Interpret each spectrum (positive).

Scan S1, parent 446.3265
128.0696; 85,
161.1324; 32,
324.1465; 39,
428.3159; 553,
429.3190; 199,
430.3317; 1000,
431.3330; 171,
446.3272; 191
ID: The ion is C27H44NO4+. Observed at 3.8 min.

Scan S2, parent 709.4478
87.0437; 116 (C4H7O2+),
89.0596; 521 (C4H9O2+),
105.0698; 96 (C8H9+),
133.0853; 1000 (C6H13O3+),
134.0887; 108,
155.0995; 144,
177.1107; 362 (C8H17O4+),
180.1023; 211,
221.1394; 128 (C13H19NO2+•),
252.1609; 99,
700.9312; 470,
701.4337; 360,
701.9392; 96,
703.4062; 161,
706.3837; 106,
706.4569; 262,
707.3520; 99,
709.4442; 975 (C34H65N2O13+ (precursor))
ID: Best ion formula, uncertain: C34H65N2O13+. This ion alone may not settle the call. Confidence 0.62. Observed at 3.7 min.

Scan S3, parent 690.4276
89.0590; 377 (C4H9O2+),
125.0578; 83,
130.0642; 91,
133.0838; 324,
133.1028; 132,
137.0962; 103 (C9H13O+),
177.1116; 84 (C8H17O4+),
199.1297; 102,
215.1280; 796 (C11H19O4+),
259.1547; 240 (C16H21NO2+•),
303.1835; 202,
377.2240; 162 (C29H29+),
415.2523; 89 (C18H39O10+),
419.2155; 87,
673.3876; 105,
674.4012; 86,
687.2993; 137,
690.4284; 1000 (C31H64NO15+ (precursor))
ID: Best ion formula, uncertain: C31H64NO15+. This scan alone may not settle the call. Confidence 0.83. Observed at 4.0 min.

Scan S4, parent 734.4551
89.0615; 113,
133.0870; 198,
157.1016; 76,
180.0963; 75,
197.1181; 130 (C14H15N+•),
208.1164; 72 (C8H18NO5+),
215.1279; 1000 (C11H19O4+),
216.1319; 116,
241.1437; 93 (C13H21O4+),
259.1559; 147 (C16H21NO2+•),
281.1755; 79,
303.1833; 101,
304.1757; 168 (C14H26NO6+),
377.2316; 517 (C22H33O5+),
378.2373; 129,
700.4211; 80,
731.4164; 79,
734.4518; 903 (C33H68NO16+ (precursor))
ID: Likely formula C33H64O16 ([M+NH4]+, ion C33H68NO16+). This scan alone may not settle the call. Confidence 0.85. Observed at 4.0 min.
Ranked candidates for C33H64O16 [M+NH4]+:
- 0.16 O=C(O)CCCCCCCC(=O)OCCOCCOCCOCCOCCOCCOCCOCCOCCOCCOCCOCCO (in silico)
- 0.84 other

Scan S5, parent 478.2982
124.0748; 35,
133.0852; 56,
135.0797; 33,
135.1180; 42,
171.0976; 28,
187.1460; 29,
254.1471; 33,
307.1667; 29,
322.1276; 30,
380.3301; 1000 (C27H42N+ (H2O4S lost)),
381.3350; 254,
382.3399; 65,
398.3397; 423 (C27H44NO+ (SO3 lost)),
399.3483; 47,
425.2745; 27,
464.1812; 36,
476.3009; 58,
478.2976; 823 (C27H44NO4S+ (precursor))
ID: Best ion formula, uncertain: C27H44NO4S+. Likely class: Steroids and steroid derivatives. Confidence 0.63. Observed at 3.9 min.

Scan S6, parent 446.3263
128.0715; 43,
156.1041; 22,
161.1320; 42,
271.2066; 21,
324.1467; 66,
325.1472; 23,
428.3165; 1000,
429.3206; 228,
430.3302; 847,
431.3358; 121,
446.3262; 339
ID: The ion is C27H44NO4+. Observed at 3.8 min.

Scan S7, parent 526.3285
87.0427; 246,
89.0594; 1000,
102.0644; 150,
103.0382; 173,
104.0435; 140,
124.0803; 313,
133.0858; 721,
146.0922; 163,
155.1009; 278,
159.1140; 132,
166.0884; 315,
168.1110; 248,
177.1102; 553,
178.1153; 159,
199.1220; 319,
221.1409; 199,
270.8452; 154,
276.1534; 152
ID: Fragments with one fitting formula: 133.0858 C6H13O3+, 103.0382 C4H7O3+, 89.0594 C4H9O2+, 87.0427 C4H7O2+. Often a marker: 133.0858 (polyethylene glycol unit), 89.0594 (polyethylene glycol unit); isomers are possible. Observed at 3.8 min.

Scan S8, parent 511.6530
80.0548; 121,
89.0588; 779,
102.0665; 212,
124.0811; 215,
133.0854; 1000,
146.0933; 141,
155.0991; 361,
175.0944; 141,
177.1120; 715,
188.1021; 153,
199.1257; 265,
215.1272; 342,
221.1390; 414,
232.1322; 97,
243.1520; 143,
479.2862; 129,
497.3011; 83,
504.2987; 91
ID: Fragments with one fitting formula: 133.0854 C6H13O3+, 89.0588 C4H9O2+. Often a marker: 133.0854 (polyethylene glycol unit), 89.0588 (polyethylene glycol unit); isomers are possible. Observed at 3.8 min.

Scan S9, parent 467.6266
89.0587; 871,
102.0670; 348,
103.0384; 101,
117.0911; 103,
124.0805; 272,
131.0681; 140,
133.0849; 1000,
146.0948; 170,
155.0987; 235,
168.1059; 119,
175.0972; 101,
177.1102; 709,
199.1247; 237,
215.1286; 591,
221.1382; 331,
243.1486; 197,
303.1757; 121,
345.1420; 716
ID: Fragments with one fitting formula: 117.0911 C6H13O2+, 103.0384 C4H7O3+, 89.0587 C4H9O2+. Often a marker: 89.0587 (polyethylene glycol unit); isomers are possible. Observed at 3.7 min.

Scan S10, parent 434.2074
144.0435; 1000 (C9H6NO+),
145.0482; 80,
166.0859; 334 (C9H12NO2+),
192.0653; 62 (C10H10NO3+),
247.1248; 74,
269.1278; 58 (C16H17N2O2+),
273.1592; 199 (C16H21N2O2+),
291.1135; 163,
291.1676; 208 (C16H23N2O3+),
292.1773; 86,
309.1233; 482 (C18H17N2O3+),
381.2796; 54,
381.7074; 52,
416.1992; 92,
417.3037; 69,
432.1641; 61,
432.2229; 74,
434.2044; 472 (C25H28N3O4+ (precursor))
ID: Likely formula C25H27N3O4 ([M+H]+, ion C25H28N3O4+). Confidence 0.77. Observed at 4.0 min.

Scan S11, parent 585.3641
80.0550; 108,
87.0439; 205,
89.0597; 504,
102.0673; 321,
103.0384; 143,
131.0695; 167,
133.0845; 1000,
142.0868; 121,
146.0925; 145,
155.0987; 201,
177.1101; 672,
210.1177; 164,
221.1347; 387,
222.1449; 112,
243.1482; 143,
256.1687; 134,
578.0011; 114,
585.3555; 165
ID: Fragments with one fitting formula: 103.0384 C4H7O3+, 89.0597 C4H9O2+, 87.0439 C4H7O2+. Often a marker: 89.0597 (polyethylene glycol unit); isomers are possible. Observed at 3.9 min.

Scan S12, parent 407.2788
197.1301; 95,
199.1320; 136 (C11H19O3+),
205.1193; 88,
231.1755; 107,
243.1335; 95,
307.2425; 149,
308.2444; 80,
335.2425; 105,
341.2448; 78 (C23H33O2+ (CH6O3 lost)),
353.2475; 968 (C24H33O2+ (3 H2O lost)),
354.2466; 225,
371.2558; 1000 (C24H35O3+ (2 H2O lost)),
372.2597; 149,
387.2518; 116,
389.2676; 444 (C24H37O4+ (H2O lost)),
390.2746; 158 (C24H38O4+•),
391.2801; 105,
407.2803; 237 (C24H39O5+ (precursor))
ID: [M+H]+ of C24H38O5; best candidate, uncertain: 3-alpha-7-beta-12-keto, CC(CCC(=O)O)C1CCC2C3C(O)CC4CC(O)CCC4(C)C3CC(=O)C12C. Likely class: Steroids and steroid derivatives. Confidence 0.54. Observed at 3.9 min.
Ranked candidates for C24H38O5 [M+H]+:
- 0.54 3-alpha-7-beta-12-keto, CC(CCC(=O)O)C1CCC2C3C(O)CC4CC(O)CCC4(C)C3CC(=O)C12C
- 0.05 3alpha,12beta-Dihydroxy-11-oxo-5beta-cholan-24-oic Acid, CC(CCC(=O)O)C1CCC2C3CCC4CC(O)CCC4(C)C3C(=O)C(O)C12C
- 0.04 CC(CCC(=O)O)C1CC(=O)C2C3CCC4CC(O)CCC4(C)C3CC(O)C12C
- 0.37 other

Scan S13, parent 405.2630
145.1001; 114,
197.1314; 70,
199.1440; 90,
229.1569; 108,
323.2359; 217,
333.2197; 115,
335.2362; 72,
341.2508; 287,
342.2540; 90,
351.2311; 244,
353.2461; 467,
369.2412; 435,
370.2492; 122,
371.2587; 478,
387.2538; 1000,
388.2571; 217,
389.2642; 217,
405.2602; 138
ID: Likely formula C24H36O5 ([M+H]+, ion C24H37O5+). Observed at 3.9 min.

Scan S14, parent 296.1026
126.0871; 20,
264.0762; 1000 (C15H10N3O2+ (CH4O lost)),
265.0807; 223,
296.1026; 857 (C16H14N3O3+ (precursor))
ID: [M+H]+ of C16H13N3O3; best candidate, uncertain: Mebendazole, COC(=O)Nc1nc2ccc(C(=O)c3ccccc3)cc2[nH]1. Confidence 0.59. Observed at 3.7 min.
Ranked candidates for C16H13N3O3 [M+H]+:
- 0.59 Mebendazole, COC(=O)Nc1nc2ccc(C(=O)c3ccccc3)cc2[nH]1
- 0.07 COC(=O)c1cccc2c1NC(=O)C2=NNc1ccccc1
- 0.34 other

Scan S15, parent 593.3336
164.0700; 27,
166.0855; 21,
211.1225; 38 (C14H15N2+),
225.1382; 21,
271.1450; 30,
285.1597; 87 (C17H21N2O2+),
343.1655; 856,
344.1718; 654 (C19H24N2O4+•),
345.1788; 275 (C19H25N2O4+),
346.1811; 33,
466.2337; 32,
467.2414; 35 (C28H35O6+),
468.2504; 88 (C31H34NO3+),
469.2553; 75 (C28H37O6+),
470.2646; 162,
471.2672; 37,
591.3181; 586,
593.3338; 1000 (C33H45N4O6+ (precursor))
ID: Likely formula C33H44N4O6 ([M+H]+, ion C33H45N4O6+). Likely class: Tetrapyrroles and derivatives. Confidence 0.86. Observed at 3.7 min.
Ranked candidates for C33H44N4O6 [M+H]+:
- 0.12 CCC1=C(C)C(=O)NC1CC1=NC(=Cc2[nH]c(CC3NC(=O)C(CC)C3C)c(C)c2CCC(=O)O)C(CCC(=O)O)=C1C (in silico)
- 0.04 CCC=C(C)C(Cc1[nH]c(C=C2N=C(CC3NC(=O)C(C)=C3CC)C(C)=C2CCC(=O)O)c(CCC(=O)O)c1C)NC=O
- 0.84 other

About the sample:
Sample origin: Homo sapiens
Acquired on: maXis
Study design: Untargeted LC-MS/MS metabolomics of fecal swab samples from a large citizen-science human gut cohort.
Material: feces
Extract: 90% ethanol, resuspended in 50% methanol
Clinical group: healthy
Study: AmericanGut3K dataset
